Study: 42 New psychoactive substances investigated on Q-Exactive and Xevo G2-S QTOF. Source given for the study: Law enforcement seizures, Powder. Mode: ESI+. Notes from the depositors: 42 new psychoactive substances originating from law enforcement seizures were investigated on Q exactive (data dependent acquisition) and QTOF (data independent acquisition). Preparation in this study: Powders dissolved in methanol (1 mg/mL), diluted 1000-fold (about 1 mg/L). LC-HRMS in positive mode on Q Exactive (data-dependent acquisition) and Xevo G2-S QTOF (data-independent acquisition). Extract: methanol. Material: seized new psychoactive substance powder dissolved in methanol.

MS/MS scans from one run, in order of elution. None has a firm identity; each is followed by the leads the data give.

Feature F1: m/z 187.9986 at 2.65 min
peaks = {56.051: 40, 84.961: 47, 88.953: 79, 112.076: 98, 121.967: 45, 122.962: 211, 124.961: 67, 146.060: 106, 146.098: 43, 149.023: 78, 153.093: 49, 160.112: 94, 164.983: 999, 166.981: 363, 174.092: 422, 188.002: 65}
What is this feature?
Reads as inorganic or metal-containing ion.

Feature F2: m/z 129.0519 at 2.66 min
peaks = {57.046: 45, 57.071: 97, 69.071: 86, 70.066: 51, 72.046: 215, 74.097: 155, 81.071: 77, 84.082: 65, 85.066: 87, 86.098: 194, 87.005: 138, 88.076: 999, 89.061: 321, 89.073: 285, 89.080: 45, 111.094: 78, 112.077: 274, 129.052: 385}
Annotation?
Mass differences fit C3H6 to 87.005. Fragments with one fitting formula: 89.061 C4H9O2+, 57.071 C4H9+. Commonly read as 89.061 (polyethylene glycol unit), though other structures fit.

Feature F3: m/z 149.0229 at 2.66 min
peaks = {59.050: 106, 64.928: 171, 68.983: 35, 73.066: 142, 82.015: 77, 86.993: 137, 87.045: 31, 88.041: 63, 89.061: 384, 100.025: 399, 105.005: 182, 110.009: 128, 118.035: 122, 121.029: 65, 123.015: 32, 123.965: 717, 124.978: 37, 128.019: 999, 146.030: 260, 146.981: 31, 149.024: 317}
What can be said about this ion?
Tentative composition C8H5O3+. The call may need more than this one scan. Some main peaks are unassigned, so the spectrum may be mixed.

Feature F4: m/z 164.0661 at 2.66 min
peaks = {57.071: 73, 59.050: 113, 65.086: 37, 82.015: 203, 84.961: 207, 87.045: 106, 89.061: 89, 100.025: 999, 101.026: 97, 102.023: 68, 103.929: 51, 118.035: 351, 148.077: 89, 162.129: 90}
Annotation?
Probably not a sample metabolite as such: magnesium adduct ion, MgC6H10N3O+. A better scan would help confirm this.

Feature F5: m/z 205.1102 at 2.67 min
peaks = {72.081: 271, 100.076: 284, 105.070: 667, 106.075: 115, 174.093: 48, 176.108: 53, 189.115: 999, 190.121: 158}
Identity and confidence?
Fragments with one fitting formula: 72.081 C4H10N+.

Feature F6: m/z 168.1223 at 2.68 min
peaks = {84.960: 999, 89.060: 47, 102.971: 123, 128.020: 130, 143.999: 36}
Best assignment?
Composition C6H18NO4+; not identified further. Some main peaks are unassigned, so the spectrum may be mixed.

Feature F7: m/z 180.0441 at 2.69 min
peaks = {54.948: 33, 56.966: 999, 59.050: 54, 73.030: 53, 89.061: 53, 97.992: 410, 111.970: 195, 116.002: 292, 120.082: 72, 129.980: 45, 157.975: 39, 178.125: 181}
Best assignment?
Probably not a sample metabolite as such: calcium adduct ion, CaC6H10N3O+.

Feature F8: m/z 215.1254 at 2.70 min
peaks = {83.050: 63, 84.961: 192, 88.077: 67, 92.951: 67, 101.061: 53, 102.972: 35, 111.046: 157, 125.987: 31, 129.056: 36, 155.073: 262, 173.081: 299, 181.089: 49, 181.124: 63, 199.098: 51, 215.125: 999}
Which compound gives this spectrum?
No annotation.

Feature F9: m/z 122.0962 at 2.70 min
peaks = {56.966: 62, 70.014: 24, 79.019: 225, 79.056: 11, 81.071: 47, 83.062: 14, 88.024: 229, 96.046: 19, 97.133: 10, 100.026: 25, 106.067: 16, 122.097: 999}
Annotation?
Composition C8H12N+; not identified further. A better scan would help confirm this.

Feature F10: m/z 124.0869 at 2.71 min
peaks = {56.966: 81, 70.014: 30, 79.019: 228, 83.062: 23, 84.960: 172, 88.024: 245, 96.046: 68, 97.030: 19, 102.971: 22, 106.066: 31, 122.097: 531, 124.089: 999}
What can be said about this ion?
Tentative composition C6H10N3+.

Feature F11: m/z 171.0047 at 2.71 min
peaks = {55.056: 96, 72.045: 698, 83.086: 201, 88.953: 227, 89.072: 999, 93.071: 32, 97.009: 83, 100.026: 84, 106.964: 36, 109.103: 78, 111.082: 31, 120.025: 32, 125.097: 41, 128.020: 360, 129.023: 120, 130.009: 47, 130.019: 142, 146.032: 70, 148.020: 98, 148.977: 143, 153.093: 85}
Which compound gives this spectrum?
No annotation.

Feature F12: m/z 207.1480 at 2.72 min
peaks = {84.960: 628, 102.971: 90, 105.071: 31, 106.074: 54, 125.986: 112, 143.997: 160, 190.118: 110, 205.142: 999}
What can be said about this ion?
Tentative composition C12H19N2O+. The call may need more than this one scan. Some main peaks are unassigned, so the spectrum may be mixed.

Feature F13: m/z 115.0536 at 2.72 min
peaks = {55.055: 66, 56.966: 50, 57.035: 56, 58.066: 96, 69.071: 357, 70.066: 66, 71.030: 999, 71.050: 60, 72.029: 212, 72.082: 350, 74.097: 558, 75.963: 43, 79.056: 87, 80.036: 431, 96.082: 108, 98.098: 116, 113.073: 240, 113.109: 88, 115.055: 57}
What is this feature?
Fragments with one fitting formula: 79.056 C6H7+.

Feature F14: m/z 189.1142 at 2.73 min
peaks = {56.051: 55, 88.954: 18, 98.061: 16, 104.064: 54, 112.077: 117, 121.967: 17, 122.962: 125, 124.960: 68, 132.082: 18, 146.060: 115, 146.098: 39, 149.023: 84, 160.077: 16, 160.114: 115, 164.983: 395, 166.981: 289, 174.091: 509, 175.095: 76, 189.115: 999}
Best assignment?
Fragments with one fitting formula: 112.077 C6H10NO+, 56.051 C3H6N+.

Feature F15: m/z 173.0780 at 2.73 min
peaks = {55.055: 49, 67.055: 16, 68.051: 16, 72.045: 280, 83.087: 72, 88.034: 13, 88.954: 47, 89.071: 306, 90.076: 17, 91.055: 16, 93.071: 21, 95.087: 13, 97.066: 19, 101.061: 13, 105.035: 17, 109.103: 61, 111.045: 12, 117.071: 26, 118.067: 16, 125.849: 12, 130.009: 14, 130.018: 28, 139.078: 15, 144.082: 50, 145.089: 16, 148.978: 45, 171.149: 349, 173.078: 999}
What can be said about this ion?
Tentative composition C6H14NaO4+. The call may need more than this one scan.
